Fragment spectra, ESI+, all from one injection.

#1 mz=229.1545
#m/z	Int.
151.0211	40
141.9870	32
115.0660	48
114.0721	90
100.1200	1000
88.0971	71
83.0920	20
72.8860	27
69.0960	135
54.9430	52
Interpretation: Tentative composition C11H21N2O3+. A better scan would help confirm this. Some main peaks are unassigned, so the spectrum may be mixed. Retention time: 47.4 min.

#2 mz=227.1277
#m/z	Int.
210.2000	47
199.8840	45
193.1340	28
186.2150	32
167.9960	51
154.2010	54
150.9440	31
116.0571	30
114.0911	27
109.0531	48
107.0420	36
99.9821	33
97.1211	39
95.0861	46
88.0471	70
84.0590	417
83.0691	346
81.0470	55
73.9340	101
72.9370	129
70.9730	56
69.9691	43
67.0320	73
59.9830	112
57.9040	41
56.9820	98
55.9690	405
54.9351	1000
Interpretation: Composition C12H19O4+; not identified further. A better scan would help confirm this. Some main peaks are unassigned, so the spectrum may be mixed. Retention time: 47.4 min.

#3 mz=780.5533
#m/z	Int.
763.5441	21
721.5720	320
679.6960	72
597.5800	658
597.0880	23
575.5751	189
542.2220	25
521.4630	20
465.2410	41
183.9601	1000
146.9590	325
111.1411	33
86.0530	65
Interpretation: Tentative composition C42H80NNaO8P+. Another ion of the same compound would help confirm this. Retention time: 47.4 min.

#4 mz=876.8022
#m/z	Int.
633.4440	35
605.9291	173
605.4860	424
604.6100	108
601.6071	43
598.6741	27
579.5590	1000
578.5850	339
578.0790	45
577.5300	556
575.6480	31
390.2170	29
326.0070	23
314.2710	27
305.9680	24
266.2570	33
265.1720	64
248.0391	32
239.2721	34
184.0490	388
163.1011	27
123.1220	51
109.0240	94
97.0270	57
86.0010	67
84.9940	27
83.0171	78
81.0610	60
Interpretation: Tentative composition C55H106NO6+. Retention time: 47.5 min.

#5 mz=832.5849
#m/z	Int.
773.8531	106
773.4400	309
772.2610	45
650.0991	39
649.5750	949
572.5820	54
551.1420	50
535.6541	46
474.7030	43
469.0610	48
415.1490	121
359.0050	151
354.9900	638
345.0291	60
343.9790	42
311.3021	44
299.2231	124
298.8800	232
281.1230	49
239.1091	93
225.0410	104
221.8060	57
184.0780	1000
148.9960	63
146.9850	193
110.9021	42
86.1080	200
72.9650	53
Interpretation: Tentative composition C48H83NO8P+. Retention time: 47.5 min.

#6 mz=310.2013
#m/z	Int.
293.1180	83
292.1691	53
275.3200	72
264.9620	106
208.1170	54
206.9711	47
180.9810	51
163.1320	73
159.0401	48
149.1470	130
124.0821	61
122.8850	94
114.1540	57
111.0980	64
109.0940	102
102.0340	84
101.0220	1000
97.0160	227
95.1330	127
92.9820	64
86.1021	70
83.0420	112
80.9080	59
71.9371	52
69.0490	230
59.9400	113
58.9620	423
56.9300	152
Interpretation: Tentative composition C17H28NO4+. Retention time: 47.5 min.

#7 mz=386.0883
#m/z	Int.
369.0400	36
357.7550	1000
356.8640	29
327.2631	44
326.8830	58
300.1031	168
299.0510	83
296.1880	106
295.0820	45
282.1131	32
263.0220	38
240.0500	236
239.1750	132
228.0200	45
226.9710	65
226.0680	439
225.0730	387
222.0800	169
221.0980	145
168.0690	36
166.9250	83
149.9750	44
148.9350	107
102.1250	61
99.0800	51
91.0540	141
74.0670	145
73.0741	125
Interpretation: No formula scored well. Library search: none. Retention time: 47.5 min.

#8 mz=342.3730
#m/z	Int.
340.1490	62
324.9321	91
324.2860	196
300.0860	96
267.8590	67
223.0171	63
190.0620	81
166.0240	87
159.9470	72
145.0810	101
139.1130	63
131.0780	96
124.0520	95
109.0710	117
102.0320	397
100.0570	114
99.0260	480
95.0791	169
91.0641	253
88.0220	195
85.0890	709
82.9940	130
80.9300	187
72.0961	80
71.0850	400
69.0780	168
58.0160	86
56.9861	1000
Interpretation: No formula scored well. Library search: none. Retention time: 47.5 min.

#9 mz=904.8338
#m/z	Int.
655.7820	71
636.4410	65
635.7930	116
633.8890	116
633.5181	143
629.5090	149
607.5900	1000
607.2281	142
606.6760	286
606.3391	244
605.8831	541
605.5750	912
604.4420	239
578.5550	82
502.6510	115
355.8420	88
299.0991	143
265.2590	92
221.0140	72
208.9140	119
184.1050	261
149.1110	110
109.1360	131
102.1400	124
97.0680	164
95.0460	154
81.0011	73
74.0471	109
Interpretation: Tentative composition C57H110NO6+. Some main peaks are unassigned, so the spectrum may be mixed. Retention time: 47.5 min.

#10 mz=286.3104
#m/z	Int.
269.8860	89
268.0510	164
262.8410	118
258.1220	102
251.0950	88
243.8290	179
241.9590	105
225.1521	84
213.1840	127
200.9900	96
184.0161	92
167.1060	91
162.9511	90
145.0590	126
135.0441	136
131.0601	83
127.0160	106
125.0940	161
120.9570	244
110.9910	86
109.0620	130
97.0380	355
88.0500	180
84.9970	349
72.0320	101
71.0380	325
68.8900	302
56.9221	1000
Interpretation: Tentative composition C18H40NO+. Some main peaks are unassigned, so the spectrum may be mixed. Retention time: 47.5 min.

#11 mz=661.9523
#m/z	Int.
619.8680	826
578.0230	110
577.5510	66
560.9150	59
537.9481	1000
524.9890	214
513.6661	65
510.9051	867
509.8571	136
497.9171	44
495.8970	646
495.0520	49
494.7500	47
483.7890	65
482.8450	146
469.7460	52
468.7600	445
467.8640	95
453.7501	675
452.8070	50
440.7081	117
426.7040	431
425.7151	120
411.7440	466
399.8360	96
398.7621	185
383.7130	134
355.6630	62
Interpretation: Likely inorganic or metal-containing ion. Retention time: 47.5 min.

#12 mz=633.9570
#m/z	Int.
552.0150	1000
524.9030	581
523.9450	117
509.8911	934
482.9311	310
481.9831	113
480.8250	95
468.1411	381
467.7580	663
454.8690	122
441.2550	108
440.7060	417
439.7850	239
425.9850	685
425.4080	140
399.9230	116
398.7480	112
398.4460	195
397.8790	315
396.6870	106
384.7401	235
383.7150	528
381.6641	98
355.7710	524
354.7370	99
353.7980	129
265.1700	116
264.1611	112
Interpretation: Likely inorganic or metal-containing ion. Retention time: 47.5 min.

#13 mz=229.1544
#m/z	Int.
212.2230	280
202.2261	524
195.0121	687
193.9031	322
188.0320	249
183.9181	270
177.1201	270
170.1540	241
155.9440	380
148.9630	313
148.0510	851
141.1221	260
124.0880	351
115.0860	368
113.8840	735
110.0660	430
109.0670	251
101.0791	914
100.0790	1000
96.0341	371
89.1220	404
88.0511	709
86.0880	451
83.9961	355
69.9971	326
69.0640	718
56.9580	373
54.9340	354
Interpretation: Tentative composition C11H21N2O3+. A better scan would help confirm this. Some main peaks are unassigned, so the spectrum may be mixed. Retention time: 47.5 min.

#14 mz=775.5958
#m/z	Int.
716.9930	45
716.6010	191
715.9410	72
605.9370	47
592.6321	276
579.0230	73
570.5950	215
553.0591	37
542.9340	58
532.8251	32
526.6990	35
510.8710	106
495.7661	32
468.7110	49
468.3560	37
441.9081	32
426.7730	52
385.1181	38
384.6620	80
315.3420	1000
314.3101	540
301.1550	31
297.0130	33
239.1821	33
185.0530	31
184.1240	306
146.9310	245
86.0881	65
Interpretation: Tentative composition C42H84N2O8P+. Retention time: 47.5 min.

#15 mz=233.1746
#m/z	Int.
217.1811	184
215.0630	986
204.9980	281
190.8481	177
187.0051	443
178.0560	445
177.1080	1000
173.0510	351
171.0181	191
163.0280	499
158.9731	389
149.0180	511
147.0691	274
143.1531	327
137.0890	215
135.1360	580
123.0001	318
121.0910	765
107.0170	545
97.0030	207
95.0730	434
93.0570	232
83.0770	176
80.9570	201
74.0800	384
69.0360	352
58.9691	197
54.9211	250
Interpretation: No formula scored well. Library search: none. Retention time: 47.5 min.

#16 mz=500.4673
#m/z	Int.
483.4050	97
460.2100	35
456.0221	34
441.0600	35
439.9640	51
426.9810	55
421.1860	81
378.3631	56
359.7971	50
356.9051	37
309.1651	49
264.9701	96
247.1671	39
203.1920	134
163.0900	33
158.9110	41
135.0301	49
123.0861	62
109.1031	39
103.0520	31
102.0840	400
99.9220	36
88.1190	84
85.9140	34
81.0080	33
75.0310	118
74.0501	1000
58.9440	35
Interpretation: Tentative composition C30H62NO4+. A better scan would help confirm this. Some main peaks are unassigned, so the spectrum may be mixed. Retention time: 47.5 min.

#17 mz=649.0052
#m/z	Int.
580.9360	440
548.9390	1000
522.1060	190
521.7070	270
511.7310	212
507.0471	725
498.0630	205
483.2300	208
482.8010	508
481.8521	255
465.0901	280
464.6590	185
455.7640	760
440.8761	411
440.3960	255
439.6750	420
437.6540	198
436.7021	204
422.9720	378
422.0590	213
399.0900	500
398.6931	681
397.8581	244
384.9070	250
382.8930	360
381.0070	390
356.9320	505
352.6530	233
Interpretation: Likely inorganic or metal-containing ion. Retention time: 47.5 min.

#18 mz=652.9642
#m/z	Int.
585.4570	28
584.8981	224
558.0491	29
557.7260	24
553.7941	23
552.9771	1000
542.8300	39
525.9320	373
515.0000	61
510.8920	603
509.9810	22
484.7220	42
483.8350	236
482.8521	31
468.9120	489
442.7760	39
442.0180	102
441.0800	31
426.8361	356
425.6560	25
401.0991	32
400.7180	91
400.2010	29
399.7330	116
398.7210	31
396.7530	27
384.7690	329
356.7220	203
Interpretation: Likely inorganic or metal-containing ion. Retention time: 47.5 min.

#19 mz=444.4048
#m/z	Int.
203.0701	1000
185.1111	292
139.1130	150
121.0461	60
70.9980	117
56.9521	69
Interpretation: Tentative composition C26H54NO4+. Retention time: 47.5 min.

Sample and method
Sample origin: Homo sapiens
Acquired on: Orbitrap Eclipse
Study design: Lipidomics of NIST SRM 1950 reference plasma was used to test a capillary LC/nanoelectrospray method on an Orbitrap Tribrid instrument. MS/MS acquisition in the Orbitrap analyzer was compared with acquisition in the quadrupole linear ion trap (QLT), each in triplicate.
Method: MS/MS in quadrupole linear ion trap
Material: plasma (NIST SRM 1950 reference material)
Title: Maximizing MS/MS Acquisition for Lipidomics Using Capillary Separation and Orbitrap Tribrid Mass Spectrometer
Keywords: lipidomics, nanoLC, tribrid instrument
